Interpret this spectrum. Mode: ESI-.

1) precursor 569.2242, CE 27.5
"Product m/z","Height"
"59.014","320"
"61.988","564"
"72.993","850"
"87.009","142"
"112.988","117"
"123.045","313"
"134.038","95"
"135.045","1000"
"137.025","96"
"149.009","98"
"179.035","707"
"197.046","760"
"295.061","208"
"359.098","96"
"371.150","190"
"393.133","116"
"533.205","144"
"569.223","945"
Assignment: Tentative composition C27H37O13-. Confidence 0.85.
Annotated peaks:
- 59.014 C2H3O2-
- 72.993 C2HO3-
- 87.009 C3H3O3-
- 112.988 C4HO4-
- 123.045 C7H7O2-
- 135.045 C8H7O2-
- 137.025 C7H5O3-
- 149.009 C4H5O6-
- 179.035 C9H7O4-
- 197.046 C9H9O5-
- 295.061 C17H11O5-
- 359.098 C15H19O10-
- 371.150 C21H23O6-
- 533.205 C27H33O11-
- 569.223 C27H37O13- precursor

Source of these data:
Study organism: Pterocarpus macrocarpus
Instrument: Q Exactive
Study: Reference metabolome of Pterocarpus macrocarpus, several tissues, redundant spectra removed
